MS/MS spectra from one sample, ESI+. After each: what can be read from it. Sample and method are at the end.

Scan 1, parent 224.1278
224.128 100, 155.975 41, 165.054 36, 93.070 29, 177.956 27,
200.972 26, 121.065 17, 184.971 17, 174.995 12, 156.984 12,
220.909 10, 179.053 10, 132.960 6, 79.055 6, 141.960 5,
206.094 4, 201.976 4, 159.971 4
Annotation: Ion formula probably C12H18NO3+. This scan alone may not settle the call. RT 1.6 min.

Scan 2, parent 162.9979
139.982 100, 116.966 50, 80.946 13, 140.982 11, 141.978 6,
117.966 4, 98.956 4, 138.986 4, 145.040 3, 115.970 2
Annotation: Reads as inorganic or metal-containing ion. RT 1.6 min.

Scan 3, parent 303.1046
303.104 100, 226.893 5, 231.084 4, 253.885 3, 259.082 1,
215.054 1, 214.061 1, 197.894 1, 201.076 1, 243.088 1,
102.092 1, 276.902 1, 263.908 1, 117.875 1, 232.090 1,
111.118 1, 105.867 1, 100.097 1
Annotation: Ion formula probably C11H20NaO8+. This scan alone may not settle the call. RT 1.6 min.

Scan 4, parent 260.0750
260.075 100 <C9H11N5NaO3+ (precursor)>, 244.071 99, 200.043 80 <C8H7N3NaO2+ loss of CH4N2O>, 243.049 56 <C9H8N4NaO3+ loss of NH3>, 174.064 47 <C7H9N3NaO+ loss of C2H2N2O2>,
155.072 34, 217.069 27 <C8H10N4NaO2+ loss of HNCO>, 237.912 19, 84.961 17, 173.083 13 <C9H9N4+ loss of H2NNaO3>,
216.080 13, 236.951 10, 244.049 5, 149.025 5, 111.046 5,
114.093 4, 201.048 4, 84.956 4
Annotation: Likely formula C9H11N5O3 ([M+Na]+, ion C9H11N5NaO3+). RT 1.6 min.

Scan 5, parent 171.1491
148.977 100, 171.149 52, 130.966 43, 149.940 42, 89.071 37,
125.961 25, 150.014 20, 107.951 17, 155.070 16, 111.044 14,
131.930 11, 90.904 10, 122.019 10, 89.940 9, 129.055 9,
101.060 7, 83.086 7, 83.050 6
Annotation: Ion formula probably C9H19N2O+. This spectrum alone may not be enough to confirm it. Some main peaks are unassigned, so the spectrum may be mixed. RT 1.6 min.

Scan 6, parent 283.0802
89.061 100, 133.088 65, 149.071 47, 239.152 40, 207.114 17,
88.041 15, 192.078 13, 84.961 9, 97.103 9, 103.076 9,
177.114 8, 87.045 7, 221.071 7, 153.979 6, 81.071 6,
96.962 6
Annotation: Fragments with one fitting formula: 103.076 C5H11O2+, 88.041 C3H6NO2+, 81.071 C6H9+. No confident formula. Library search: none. RT 1.7 min.

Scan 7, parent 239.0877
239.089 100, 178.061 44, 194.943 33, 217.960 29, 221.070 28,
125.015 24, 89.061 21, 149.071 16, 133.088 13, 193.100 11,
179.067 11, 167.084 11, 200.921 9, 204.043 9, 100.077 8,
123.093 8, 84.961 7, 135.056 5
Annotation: Ion formula probably C10H16NaO5+. Another ion of the same compound would help confirm this. RT 1.7 min.

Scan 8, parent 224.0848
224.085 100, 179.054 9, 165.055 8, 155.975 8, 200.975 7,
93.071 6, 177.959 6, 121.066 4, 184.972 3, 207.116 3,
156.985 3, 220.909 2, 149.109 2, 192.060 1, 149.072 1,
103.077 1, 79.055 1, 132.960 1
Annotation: Precursor loses CH4O to 192.060. No confident formula. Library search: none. RT 1.7 min.

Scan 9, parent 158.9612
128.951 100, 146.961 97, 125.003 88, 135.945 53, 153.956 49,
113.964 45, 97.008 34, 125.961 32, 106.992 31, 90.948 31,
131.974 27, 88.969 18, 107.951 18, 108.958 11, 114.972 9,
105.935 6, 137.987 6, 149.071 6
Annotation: Reads as inorganic or metal-containing ion. RT 1.7 min.

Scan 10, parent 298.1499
149.071 100, 103.039 80 <C4H7O3+>, 263.112 45 <C11H19O7+ loss of H2O + NH3>, 89.060 31 <C4H9O2+>, 87.045 29 <C4H7O2+>,
133.086 25, 123.093 22, 150.077 19, 147.067 19, 103.077 19,
253.132 18, 117.056 12, 156.140 7, 253.168 7, 192.079 7,
109.078 7, 107.072 6, 121.087 6 <C5H13O3+>
Annotation: Likely formula C11H20O8 ([M+NH4]+, ion C11H24NO8+). Another ion of the same compound would help confirm this. RT 1.7 min.

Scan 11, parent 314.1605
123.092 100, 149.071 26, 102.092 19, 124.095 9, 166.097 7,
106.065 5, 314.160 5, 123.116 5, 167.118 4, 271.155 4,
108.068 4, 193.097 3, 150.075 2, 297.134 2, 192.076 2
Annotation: Tentative formulas, best first: C16H20N5O2+ (score 0.89, explains 90%). If right, neutral C16H19N5O2, [M+H]+. Under C16H20N5O2+: peaks explained: 167.118 C9H15N2O+, 166.097 C8H12N3O+, 149.071 C8H9N2O+, 123.116 C9H15+, 123.092 C7H11N2+, 106.065 C7H8N+, 102.092 C5H12NO+. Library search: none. RT 1.7 min.

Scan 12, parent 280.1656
88.076 100 <C4H10NO+>, 193.097 65 <C10H13N2O2+ loss of C4H9NO>, 280.165 23 <C14H22N3O3+ (precursor)>, 175.089 18, 219.076 13,
103.039 10 <C4H7O3+>, 89.061 9, 149.025 9, 194.103 9, 87.046 6,
107.072 5, 237.090 5, 175.063 5, 228.917 5, 200.921 5,
84.961 4, 256.912 4, 149.072 4 <C8H9N2O+>
Annotation: Ion formula probably C14H22N3O3+. This spectrum alone may not be enough to confirm it. RT 1.7 min.

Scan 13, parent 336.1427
336.143 100 <C16H19N5NaO2+ (precursor)>, 214.058 11 <C9H9N3NaO2+>, 319.116 3 <C16H16N4NaO2+ loss of NH3>, 188.082 2 <C10H10N3O+>, 145.073 2 <C7H10N2Na+>,
215.062 2, 293.143 1, 320.124 1
Annotation: Likely formula C16H19N5O2 ([M+Na]+, ion C16H19N5NaO2+). RT 1.7 min.

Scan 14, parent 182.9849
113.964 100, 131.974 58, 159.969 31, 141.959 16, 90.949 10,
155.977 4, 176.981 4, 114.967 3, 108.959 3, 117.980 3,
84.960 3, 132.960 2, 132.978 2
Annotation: Reads as inorganic or metal-containing ion. RT 1.7 min.

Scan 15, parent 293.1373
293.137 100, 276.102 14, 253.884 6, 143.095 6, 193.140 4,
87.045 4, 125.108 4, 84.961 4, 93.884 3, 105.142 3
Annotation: Ion formula probably C15H18N4NaO+. Another ion of the same compound would help confirm this. RT 1.7 min.

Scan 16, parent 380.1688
380.168 100 <C18H23N5NaO3+ (precursor)>, 214.062 8, 142.845 2, 103.076 2 <C5H11O2+>, 238.290 2,
101.851 1, 263.056 1 <C12H8N4NaO2+>, 170.809 1, 130.151 1
Annotation: Likely formula C18H23N5O3 ([M+Na]+, ion C18H23N5NaO3+). Another ion of the same compound would help confirm this. RT 1.7 min.

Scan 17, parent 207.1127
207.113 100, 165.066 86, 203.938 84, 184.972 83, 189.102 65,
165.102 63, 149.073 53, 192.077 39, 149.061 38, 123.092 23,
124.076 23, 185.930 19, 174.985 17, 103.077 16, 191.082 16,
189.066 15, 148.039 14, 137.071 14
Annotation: Likely formula C11H14N2O2 ([M+H]+, ion C11H15N2O2+). RT 1.7 min.

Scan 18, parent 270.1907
123.092 100, 103.076 97 <C5H11O2+>, 253.164 67 <C11H25O6+ loss of NH3>, 89.060 62 <C4H9O2+>, 133.086 40,
147.101 29 <C7H15O3+>, 156.175 16 <C10H22N+>, 254.168 13, 177.115 9, 149.071 8,
104.080 7, 108.070 5, 84.961 4, 209.141 4, 254.132 4,
192.914 4, 124.097 3, 148.107 3
Annotation: The ion is C11H28NO6+. Likely class: Organooxygen compounds. RT 1.8 min.

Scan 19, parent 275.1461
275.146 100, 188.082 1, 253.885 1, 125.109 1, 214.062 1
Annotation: Ion formula probably C11H24NaO6+. Another ion of the same compound would help confirm this. RT 1.8 min.

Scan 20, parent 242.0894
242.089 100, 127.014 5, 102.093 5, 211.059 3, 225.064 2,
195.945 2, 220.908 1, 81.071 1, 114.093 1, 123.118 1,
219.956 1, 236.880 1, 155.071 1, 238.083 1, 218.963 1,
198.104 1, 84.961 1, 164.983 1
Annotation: The ion is C11H13N3NaO2+. Another ion of the same compound would help confirm this. RT 1.8 min.

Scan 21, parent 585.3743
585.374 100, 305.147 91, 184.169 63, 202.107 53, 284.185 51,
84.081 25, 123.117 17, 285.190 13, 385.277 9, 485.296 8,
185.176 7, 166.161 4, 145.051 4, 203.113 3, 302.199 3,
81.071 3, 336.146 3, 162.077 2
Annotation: Fragments with one fitting formula: 123.117 C9H15+, 84.081 C5H10N+. Often a marker: 84.081 (lysine or pipecolate immonium); isomers are possible. No confident formula. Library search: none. RT 1.8 min.

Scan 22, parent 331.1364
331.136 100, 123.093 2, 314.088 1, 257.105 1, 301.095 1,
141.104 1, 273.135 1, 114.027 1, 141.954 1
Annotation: Ion formula probably C13H24NaO8+. Another ion of the same compound would help confirm this. RT 1.8 min.

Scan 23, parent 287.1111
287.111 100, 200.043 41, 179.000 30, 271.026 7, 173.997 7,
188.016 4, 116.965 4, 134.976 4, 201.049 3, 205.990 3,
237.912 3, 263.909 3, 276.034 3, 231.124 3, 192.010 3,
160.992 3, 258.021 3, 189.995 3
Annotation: Ion formula probably C12H16N4NaO3+. Another ion of the same compound would help confirm this. RT 1.9 min.

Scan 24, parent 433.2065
155.070 100, 433.207 33 <C20H33O10+ (precursor)>, 173.081 22 <C8H13O4+>, 111.044 16 <C6H7O2+>, 217.107 15 <C10H17O5+>,
156.073 10, 389.180 8 <C18H29O9+ loss of C2H4O>, 83.050 6 <C5H7O+>, 129.055 5 <C6H9O3+>, 127.075 5 <C7H11O2+>,
101.060 3, 199.096 2, 218.110 2, 261.134 2, 174.084 2,
390.184 2
Annotation: Tentatively 1,4,7,14,17,20-hexaoxacyclohexacosane-8,13,21,26-tetrone, O=C1CCCCC(=O)OCCOCCOC(=O)CCCCC(=O)OCCOCCO1 (C20H32O10, [M+H]+). Likely class: Carboxylic acids and derivatives. RT 1.9 min.
Structure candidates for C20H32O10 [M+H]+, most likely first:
- 1,4,7,14,17,20-hexaoxacyclohexacosane-8,13,21,26-tetrone, O=C1CCCCC(=O)OCCOCCOC(=O)CCCCC(=O)OCCOCCO1, p=67%
- other, p=33%

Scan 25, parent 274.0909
274.091 100 <C10H13N5NaO3+ (precursor)>, 214.058 55 <C9H9N3NaO2+ loss of CH4N2O>, 257.064 45 <C10H10N4NaO3+ loss of NH3>, 188.079 39, 231.085 31 <C9H12N4NaO2+ loss of HNCO>,
125.107 9 <C7H13N2+>, 163.030 8, 258.067 6, 215.065 6, 189.082 4,
232.089 4, 119.003 2, 181.041 2, 149.072 2, 231.064 2
Annotation: Ion formula probably C10H13N5NaO3+. RT 1.9 min.

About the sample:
Sample origin: Homo sapiens
Instrument: Q Exactive
Preparation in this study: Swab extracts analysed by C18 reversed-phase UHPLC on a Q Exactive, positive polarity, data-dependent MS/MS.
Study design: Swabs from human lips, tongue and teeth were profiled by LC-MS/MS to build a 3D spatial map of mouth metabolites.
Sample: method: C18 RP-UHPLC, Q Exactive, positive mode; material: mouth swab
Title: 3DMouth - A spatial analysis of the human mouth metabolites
Keywords: Human, Swab, Mouth, Teeth
